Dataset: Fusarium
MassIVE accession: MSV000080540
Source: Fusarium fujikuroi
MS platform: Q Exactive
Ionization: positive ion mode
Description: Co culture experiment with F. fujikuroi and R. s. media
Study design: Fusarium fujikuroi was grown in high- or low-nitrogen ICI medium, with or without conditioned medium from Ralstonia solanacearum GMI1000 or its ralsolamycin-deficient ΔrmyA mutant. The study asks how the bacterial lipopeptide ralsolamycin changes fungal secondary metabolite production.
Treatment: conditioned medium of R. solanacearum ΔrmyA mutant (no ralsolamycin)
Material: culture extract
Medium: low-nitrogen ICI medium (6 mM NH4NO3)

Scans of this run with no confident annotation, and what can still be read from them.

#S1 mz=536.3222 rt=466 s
VERY STRONG: 135.081 [C9H11O+], 209.117 [C12H17O3+], 319.242, 337.253 [C24H33O+], 412.285 [C26H38NO3+]. STRONG: 76.040 [C2H6NO2+], 158.081 [C7H12NO3+], 173.096 [C12H13O+], 209.133 [C16H17+], 217.050 [C12H9O4+], 227.143 [C16H19O+], 338.256, 413.288. MEDIUM: 101.061 [C5H9O2+], 103.040 [C4H7O3+], 105.070 [C8H9+], 117.055 [C5H9O3+], 136.084, 151.039 [C8H7O3+], 159.117 [C12H15+], 185.133 [C14H17+], 191.107 [C12H15O2+], 199.149 [C15H19+], 210.121, 211.112 [C15H15O+], 211.148 [C16H19+], 213.164 [C16H21+], 223.149 [C17H19+], 225.164 [C17H21+], 227.178, 241.196 [C18H25+], 295.242 [C22H31+], 320.246, 335.237, 336.161, 380.150.
ID: Best ion formula, uncertain: C29H46NO8+. Confidence 0.51.

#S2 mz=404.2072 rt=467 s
VERY STRONG: 255.138 [C17H19O2+], 283.133 [C18H19O3+]. STRONG: 90.056 [C3H8NO2+], 133.102 [C10H13+], 213.128 [C15H17O+], 237.127 [C17H17O+], 241.122 [C16H17O2+], 284.136. MEDIUM: 101.061 [C5H9O2+], 105.071 [C8H9+], 135.081 [C9H11O+], 136.084, 158.045 [C6H8NO4+], 173.096 [C12H13O+], 174.100, 175.076 [C11H11O2+], 185.096 [C13H13O+], 185.132 [C14H17+], 187.149 [C14H19+], 202.099 [C13H14O2+•], 209.133 [C16H17+], 211.148 [C16H19+], 215.107 [C14H15O2+], 215.143 [C15H19O+], 227.108 [C15H15O2+], 227.143 [C16H19O+], 238.131, 240.114, 242.125, 256.141, 265.122, 273.149 [C17H21O3+], 300.161 [C18H22NO3+], 301.142, 315.159 [C19H23O4+], 333.170 [C19H25O5+].
ID: Ion C22H30NO6+, likely [M+H]+ of C22H29NO6; structure open. Confidence 0.86.

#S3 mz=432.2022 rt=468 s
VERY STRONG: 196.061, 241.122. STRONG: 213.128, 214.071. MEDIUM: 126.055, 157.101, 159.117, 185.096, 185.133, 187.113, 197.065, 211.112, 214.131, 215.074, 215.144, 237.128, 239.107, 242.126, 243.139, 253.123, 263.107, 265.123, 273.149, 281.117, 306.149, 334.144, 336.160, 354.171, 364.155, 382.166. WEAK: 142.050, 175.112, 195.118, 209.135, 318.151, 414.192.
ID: Likely calcium adduct ion: CaC17H34N3O7+. Confidence 0.56.

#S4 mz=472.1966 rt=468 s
VERY STRONG: 185.133 [C14H17+], 334.144 [C21H20NO3+]. STRONG: 105.071 [C8H9+], 196.061 [C9H10NO4+], 211.112 [C15H15O+], 213.128 [C15H17O+], 236.053, 239.107 [C16H15O2+], 243.138 [C16H19O2+], 245.154 [C16H21O2+], 281.118 [C18H17O3+], 285.160, 306.149 [C20H20NO2+], 316.133, 318.150 [C21H20NO2+], 336.159 [C21H22NO3+], 362.139 [C22H20NO4+], 454.183, 470.178. MEDIUM: 115.076 [C6H11O2+], 139.076 [C8H11O2+], 159.117 [C12H15+], 170.045 [C7H8NO4+], 183.117 [C14H15+], 186.136, 226.032, 237.128 [C17H17O+], 241.122, 251.107 [C17H15O2+], 253.123 [C17H17O2+], 255.102 [C16H15O3+], 263.106, 267.137, 344.129 [C22H18NO3+], 346.145 [C22H20NO3+], 364.154 [C19H24O7+•].
ID: Ion C25H30NO8+, likely [M+H]+ of C25H29NO8; structure open. Confidence 0.72.

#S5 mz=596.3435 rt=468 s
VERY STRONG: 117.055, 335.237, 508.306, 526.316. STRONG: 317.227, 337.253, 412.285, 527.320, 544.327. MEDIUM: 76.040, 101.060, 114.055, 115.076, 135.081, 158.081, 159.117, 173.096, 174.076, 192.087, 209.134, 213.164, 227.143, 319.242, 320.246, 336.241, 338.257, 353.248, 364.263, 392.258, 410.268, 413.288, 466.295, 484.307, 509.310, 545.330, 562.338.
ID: Low-mass fragments fit 135.081 C9H11O+, 117.055 C5H9O3+, 115.076 C6H11O2+, 114.055 C5H8NO2+, 101.060 C5H9O2+, 76.040 C2H6NO2+.

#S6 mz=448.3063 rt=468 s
VERY STRONG: 209.117, 241.122 [C16H17O2+]. STRONG: 76.040 [C2H6NO2+], 135.081 [C9H11O+], 213.128 [C15H17O+], 273.149 [C17H21O3+], 319.242 [C24H31+], 337.252 [C24H33O+], 412.285 [C26H38NO3+]. MEDIUM: 115.076 [C6H11O2+], 121.065 [C8H9O+], 158.081 [C7H12NO3+], 159.117 [C12H15+], 161.096 [C11H13O+], 167.070 [C9H11O3+], 173.096 [C12H13O+], 185.133 [C14H17+], 199.148 [C15H19+], 209.133 [C16H17+], 211.112 [C15H15O+], 211.148 [C16H19+], 212.055 [C9H10NO5+], 213.162, 227.143 [C16H19O+], 239.107 [C16H15O2+], 242.126, 253.122, 279.054, 320.246, 335.237 [C24H31O+], 336.160, 336.240, 338.256, 354.170, 364.154, 413.287.
ID: [M+H-H2O]+ of C26H43NO6; a weak lead is glycocholic acid, CC(CCC(=O)NCC(=O)O)C1CCC2C3C(O)CC4CC(O)CCC4(C)C3CC(O)C12C or something close to it. Confidence 0.62.
Possible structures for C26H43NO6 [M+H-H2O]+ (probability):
  glycocholic acid, CC(CCC(=O)NCC(=O)O)C1CCC2C3C(O)CC4CC(O)CCC4(C)C3CC(O)C12C (24%)
  none of these (76%)

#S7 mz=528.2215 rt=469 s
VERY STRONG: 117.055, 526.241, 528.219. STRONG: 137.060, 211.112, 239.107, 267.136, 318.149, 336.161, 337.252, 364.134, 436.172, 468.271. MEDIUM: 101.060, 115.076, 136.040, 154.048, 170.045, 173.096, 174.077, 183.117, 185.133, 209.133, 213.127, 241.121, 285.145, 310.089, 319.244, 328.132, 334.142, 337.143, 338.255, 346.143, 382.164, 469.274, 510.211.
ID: Losses from the precursor: C6H10O4 to 382.164. Low-mass fragments fit 117.055 C5H9O3+, 115.076 C6H11O2+, 101.060 C5H9O2+.

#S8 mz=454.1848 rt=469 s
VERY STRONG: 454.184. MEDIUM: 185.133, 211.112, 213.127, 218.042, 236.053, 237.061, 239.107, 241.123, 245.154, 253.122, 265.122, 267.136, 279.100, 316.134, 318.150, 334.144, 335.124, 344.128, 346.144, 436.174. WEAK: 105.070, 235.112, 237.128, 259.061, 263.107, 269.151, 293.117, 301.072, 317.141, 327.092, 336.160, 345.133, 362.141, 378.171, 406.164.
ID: Low-mass fragments fit 105.070 C8H9+.
